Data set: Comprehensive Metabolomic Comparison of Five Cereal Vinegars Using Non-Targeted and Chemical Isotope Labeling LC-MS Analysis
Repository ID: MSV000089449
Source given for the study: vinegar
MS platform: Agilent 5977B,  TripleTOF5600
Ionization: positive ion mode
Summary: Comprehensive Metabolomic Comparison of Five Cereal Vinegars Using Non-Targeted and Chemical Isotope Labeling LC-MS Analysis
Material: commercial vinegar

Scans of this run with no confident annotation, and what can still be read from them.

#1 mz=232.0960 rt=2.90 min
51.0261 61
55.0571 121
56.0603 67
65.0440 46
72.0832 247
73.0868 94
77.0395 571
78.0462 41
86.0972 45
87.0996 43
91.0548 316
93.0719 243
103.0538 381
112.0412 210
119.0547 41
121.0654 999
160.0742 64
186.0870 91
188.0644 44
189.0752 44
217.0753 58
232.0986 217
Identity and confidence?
Ion formula probably C13H14NO3+. The call may need more than this one scan. (p = 0.69).
Peak assignments: 232.0986 C13H14NO3+ precursor; 121.0654 C8H9O+; 103.0538 C8H7+; 91.0548 C7H7+; 77.0395 C6H5+

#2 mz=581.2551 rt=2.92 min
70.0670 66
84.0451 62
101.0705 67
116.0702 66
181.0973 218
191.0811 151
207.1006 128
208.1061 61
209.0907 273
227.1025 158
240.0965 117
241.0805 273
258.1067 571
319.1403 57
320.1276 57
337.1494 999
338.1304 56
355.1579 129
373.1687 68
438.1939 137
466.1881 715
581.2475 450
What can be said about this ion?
Likely formula C25H36N6O10 ([M+H]+, ion C25H37N6O10+). (p = 0.79).
Peak assignments: 466.1881 C24H26N4O6+•; 338.1304 C10H20N5O8+; 227.1025 C10H15N2O4+; 191.0811 C10H11N2O2+; 181.0973 C9H13N2O2+; 116.0702 C5H10NO2+; 101.0705 C4H9N2O+; 84.0451 C4H6NO+

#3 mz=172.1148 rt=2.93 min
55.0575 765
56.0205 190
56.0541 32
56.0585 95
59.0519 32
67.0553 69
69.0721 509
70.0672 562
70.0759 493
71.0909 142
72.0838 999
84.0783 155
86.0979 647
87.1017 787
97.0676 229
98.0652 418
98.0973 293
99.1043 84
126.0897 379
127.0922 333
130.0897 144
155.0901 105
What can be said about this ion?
Low-mass fragments fit 98.0973 C6H12N+, 67.0553 C5H7+. Formula: undetermined. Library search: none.

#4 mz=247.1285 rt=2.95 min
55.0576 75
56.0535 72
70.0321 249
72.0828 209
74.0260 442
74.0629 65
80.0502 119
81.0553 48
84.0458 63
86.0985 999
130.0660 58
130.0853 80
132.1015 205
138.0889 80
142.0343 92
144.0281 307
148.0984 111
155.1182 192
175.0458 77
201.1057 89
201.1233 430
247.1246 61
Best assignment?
Composition C10H19N2O5+; not identified further. This scan alone may not settle the call. Some main peaks are unassigned, so the spectrum may be mixed.

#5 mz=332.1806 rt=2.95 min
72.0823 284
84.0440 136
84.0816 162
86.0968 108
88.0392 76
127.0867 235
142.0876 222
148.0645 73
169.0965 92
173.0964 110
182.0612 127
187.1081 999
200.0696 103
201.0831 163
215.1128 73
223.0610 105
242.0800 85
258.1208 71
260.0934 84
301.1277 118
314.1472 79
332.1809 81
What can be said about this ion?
Tentatively Asp-Val-Val, CC(C)C(NC(=O)C(NC(=O)C(N)CC(=O)O)C(C)C)C(=O)O or a related isomer (C14H25N3O6, [M+H]+). Likely class: Polypeptides. This scan alone may not settle the call. (p = 0.54).
Possible structures for C14H25N3O6 [M+H]+ (probability): Asp-Val-Val, CC(C)C(NC(=O)C(NC(=O)C(N)CC(=O)O)C(C)C)C(=O)O, p=0.54; something else, p=0.46
Peak assignments: 332.1809 C14H26N3O6+ precursor; 200.0696 C9H12O5+•; 187.1081 C8H15N2O3+; 182.0612 C12H8NO+; 173.0964 C12H13O+; 169.0965 C8H13N2O2+; 142.0876 C7H12NO2+; 127.0867 C6H11N2O+; 88.0392 C3H6NO2+; 86.0968 C5H12N+; 84.0816 C5H10N+; 84.0440 C4H6NO+

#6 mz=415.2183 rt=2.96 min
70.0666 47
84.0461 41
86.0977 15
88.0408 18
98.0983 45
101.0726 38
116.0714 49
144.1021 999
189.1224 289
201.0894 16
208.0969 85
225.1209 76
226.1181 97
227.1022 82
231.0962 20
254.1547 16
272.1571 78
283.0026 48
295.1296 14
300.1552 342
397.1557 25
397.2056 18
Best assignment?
Likely formula C18H30N4O7 ([M+H]+, ion C18H31N4O7+). Likely class: Polypeptides. This scan alone may not settle the call. (p = 0.89).
Peak assignments: 300.1552 C13H22N3O5+; 227.1022 C10H15N2O4+; 226.1181 C10H16N3O3+; 225.1209 C6H17N4O5+; 208.0969 C11H14NO3+; 144.1021 C7H14NO2+; 116.0714 C5H10NO2+

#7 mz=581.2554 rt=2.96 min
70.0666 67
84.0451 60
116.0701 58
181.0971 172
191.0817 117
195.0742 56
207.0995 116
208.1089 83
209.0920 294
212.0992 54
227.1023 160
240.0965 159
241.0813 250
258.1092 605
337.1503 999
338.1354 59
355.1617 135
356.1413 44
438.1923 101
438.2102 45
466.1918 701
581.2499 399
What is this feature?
Likely formula C25H36N6O10 ([M+H]+, ion C25H37N6O10+). (p = 0.79).
Peak assignments: 466.1918 C20H28N5O8+; 338.1354 C15H20N3O6+; 258.1092 C10H16N3O5+; 227.1023 C10H15N2O4+; 209.0920 C10H13N2O3+; 208.1089 C10H14N3O2+; 191.0817 C10H11N2O2+; 181.0971 C9H13N2O2+; 116.0701 C5H10NO2+; 84.0451 C4H6NO+

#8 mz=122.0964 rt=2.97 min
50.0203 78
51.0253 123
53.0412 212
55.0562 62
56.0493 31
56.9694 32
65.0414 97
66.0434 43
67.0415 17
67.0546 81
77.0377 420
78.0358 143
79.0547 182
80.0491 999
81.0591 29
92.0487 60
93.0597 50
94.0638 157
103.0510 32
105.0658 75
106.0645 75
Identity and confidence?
Neutral losses: C3H6 to 80.0491. Formula candidates: C8H12N+, score 0.66. Top candidate: [M+H]+ of C8H11N. Assuming C8H12N+: assigned ions: 106.0645 C7H8N+, 92.0487 C6H6N+, 80.0491 C5H6N+, 79.0547 C6H7+, 77.0377 C6H5+, 67.0546 C5H7+. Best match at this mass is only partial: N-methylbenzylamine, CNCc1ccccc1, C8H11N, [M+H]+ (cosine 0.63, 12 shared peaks).

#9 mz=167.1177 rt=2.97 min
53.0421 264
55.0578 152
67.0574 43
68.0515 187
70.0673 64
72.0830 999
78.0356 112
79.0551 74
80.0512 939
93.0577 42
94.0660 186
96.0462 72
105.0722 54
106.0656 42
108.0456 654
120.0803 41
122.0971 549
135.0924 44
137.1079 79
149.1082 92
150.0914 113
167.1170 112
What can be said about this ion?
Composition C9H15N2O+; not identified further. This ion alone may not settle the call. Some main peaks are unassigned, so the spectrum may be mixed.

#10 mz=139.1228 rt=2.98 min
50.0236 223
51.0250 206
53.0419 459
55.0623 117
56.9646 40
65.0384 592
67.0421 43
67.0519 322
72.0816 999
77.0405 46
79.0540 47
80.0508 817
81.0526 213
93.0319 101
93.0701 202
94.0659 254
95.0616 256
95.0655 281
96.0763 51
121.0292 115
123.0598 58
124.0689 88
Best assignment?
Likely formula C8H14N2 ([M+H]+, ion C8H15N2+).

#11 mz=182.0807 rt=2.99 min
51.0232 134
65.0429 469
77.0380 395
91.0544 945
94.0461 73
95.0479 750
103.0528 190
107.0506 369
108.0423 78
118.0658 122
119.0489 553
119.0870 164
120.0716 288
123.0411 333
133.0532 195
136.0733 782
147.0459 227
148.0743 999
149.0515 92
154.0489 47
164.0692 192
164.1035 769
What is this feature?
Neutral losses: CH2O2 + H2O to 118.0658. Low-mass fragments fit 118.0658 C8H8N+, 91.0544 C7H7+, 51.0232 C4H3+. Commonly read as 91.0544 (benzyl or tropylium), though other structures fit. Formula: undetermined. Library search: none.

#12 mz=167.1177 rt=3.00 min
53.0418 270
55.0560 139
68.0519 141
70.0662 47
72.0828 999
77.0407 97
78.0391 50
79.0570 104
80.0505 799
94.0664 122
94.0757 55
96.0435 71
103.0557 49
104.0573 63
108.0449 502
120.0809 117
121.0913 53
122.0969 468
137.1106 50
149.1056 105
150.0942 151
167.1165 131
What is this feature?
Composition C9H15N2O+; not identified further. This ion alone may not settle the call. (p = 0.95).
Peak assignments: 167.1165 C9H15N2O+ precursor; 122.0969 C8H12N+; 120.0809 C8H10N+; 108.0449 C6H6NO+; 96.0435 C5H6NO+; 94.0664 C6H8N+; 80.0505 C5H6N+; 70.0662 C4H8N+

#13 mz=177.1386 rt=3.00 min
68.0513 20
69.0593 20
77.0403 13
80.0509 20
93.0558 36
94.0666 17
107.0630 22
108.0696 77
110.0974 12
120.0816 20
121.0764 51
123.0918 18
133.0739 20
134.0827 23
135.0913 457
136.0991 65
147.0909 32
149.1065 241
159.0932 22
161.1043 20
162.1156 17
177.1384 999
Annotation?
Ion formula probably C11H17N2+. The call may need more than this one scan. (p = 0.70).
Possible structures for C11H16N2 [M+H]+ (probability): 1,2,3,4,6,7,8,9-octahydropyrido[1,2-a]benzimidazole, C1CCc2c(nc3n2CCCC3)C1, p=0.14; something else, p=0.86
Peak assignments: 177.1384 C11H17N2+ precursor; 147.0909 C9H11N2+; 136.0991 C8H12N2+•; 135.0913 C8H11N2+; 121.0764 C7H9N2+; 120.0816 C8H10N+

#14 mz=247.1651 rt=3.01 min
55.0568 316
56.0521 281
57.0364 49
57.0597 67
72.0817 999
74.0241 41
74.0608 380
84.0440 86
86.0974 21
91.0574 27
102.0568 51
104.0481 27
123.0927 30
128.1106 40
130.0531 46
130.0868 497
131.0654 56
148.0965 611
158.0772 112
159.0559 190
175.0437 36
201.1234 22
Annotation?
Likely CCOC(=O)C(NC(=O)C(N)C(C)C)C(C)O or a close isomer (C11H22N2O4, [M+H]+). Likely class: Carboxylic acids and derivatives. (p = 0.73).
Possible structures for C11H22N2O4 [M+H]+ (probability): CCOC(=O)C(NC(=O)C(N)C(C)C)C(C)O, p=0.73; something else, p=0.27
Peak assignments: 148.0965 C6H14NO3+; 130.0868 C6H12NO2+; 84.0440 C4H6NO+; 74.0608 C3H8NO+; 74.0241 C2H4NO2+; 72.0817 C4H10N+

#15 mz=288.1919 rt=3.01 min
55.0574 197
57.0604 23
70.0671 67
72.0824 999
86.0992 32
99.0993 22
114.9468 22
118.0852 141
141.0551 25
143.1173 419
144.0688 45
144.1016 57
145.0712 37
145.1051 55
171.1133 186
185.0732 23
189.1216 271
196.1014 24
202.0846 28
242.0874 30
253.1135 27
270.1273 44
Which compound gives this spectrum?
Ion formula probably C13H26N3O4+. This ion alone may not settle the call. Some main peaks are unassigned, so the spectrum may be mixed.

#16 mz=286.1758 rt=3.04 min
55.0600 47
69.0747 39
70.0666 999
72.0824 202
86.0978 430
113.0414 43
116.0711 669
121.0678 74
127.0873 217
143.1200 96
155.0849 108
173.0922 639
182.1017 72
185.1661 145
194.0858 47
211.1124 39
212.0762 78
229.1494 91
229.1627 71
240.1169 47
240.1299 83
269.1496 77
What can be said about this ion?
Likely formula C13H23N3O4 ([M+H]+, ion C13H24N3O4+). Likely class: Polypeptides. This scan alone may not settle the call. (p = 0.92).
Peak assignments: 269.1496 C13H21N2O4+; 185.1661 C10H21N2O+; 173.0922 C7H13N2O3+; 155.0849 C12H11+; 127.0873 C6H11N2O+; 116.0711 C5H10NO2+; 86.0978 C5H12N+

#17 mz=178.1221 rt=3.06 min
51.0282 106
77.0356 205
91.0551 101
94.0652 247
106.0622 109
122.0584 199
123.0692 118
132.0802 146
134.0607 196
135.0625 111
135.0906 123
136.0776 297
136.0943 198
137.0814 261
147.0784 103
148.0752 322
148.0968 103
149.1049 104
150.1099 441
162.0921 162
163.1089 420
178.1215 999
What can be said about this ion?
Neutral losses: C2H6O to 132.0802. Low-mass fragments fit 94.0652 C6H8N+, 91.0551 C7H7+. Commonly read as 91.0551 (benzyl or tropylium), though other structures fit. Formula: undetermined. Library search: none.

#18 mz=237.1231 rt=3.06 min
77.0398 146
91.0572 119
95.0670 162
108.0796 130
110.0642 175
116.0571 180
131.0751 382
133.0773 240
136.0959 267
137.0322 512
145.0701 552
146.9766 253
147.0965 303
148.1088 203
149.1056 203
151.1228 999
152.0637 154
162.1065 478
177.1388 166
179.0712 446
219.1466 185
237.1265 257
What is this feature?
Composition C12H17N2O3+; not identified further. This ion alone may not settle the call.

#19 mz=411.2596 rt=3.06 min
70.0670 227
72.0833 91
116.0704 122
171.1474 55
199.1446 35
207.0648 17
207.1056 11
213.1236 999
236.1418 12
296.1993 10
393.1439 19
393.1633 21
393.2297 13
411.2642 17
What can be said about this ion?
Likely CC(C)C(N)C(=O)NC(C(=O)N1CCCC1C(=O)N1CCCC1C(=O)O)C(C)C or a close isomer (C20H34N4O5, [M+H]+). Likely class: Polypeptides. (p = 0.75).
Possible structures for C20H34N4O5 [M+H]+ (probability): CC(C)C(N)C(=O)NC(C(=O)N1CCCC1C(=O)N1CCCC1C(=O)O)C(C)C, p=0.75; something else, p=0.25
Peak assignments: 411.2642 C20H35N4O5+ precursor; 213.1236 C10H17N2O3+; 116.0704 C5H10NO2+

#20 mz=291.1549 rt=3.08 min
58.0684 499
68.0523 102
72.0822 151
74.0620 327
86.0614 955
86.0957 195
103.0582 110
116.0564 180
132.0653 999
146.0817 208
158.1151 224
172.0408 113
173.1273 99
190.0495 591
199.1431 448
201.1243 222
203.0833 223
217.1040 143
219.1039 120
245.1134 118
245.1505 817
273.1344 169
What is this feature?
Likely formula C12H22N2O6 ([M+H]+, ion C12H23N2O6+). Likely class: Carboxylic acids and derivatives. (p = 0.76).
Possible structures for C12H22N2O6 [M+H]+ (probability): O=C(O)CN1CCOCCN(CC(=O)O)CCOCC1, p=0.05; CCC(C)C(NC(=O)CN(CCO)CC(=O)O)C(=O)O (in silico), p=0.05; something else, p=0.90
Peak assignments: 245.1505 C11H21N2O4+; 245.1134 C10H17N2O5+; 203.0833 C11H11N2O2+; 201.1243 C9H17N2O3+; 146.0817 C6H12NO3+; 132.0653 C5H10NO3+; 86.0957 C5H12N+; 86.0614 C4H8NO+

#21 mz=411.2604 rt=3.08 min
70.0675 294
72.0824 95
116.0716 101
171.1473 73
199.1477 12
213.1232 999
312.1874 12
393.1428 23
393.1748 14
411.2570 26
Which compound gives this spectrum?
Ion formula probably C20H35N4O5+. The call may need more than this one scan. (p = 0.72).
Possible structures for C20H34N4O5 [M+H]+ (probability): CC(C)C(N)C(=O)NC(C(=O)N1CCCC1C(=O)N1CCCC1C(=O)O)C(C)C, p=0.39; something else, p=0.61
Peak assignments: 411.2570 C20H35N4O5+ precursor; 213.1232 C10H17N2O3+; 116.0716 C5H10NO2+

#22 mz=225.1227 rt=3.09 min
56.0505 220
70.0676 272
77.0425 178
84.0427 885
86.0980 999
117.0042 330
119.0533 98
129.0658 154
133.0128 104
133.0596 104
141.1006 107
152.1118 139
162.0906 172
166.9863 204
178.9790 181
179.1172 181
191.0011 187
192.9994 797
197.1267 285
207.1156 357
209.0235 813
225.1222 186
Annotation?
Likely formula C11H16N2O3 ([M+H]+, ion C11H17N2O3+). Some main peaks are unassigned, so the spectrum may be mixed.
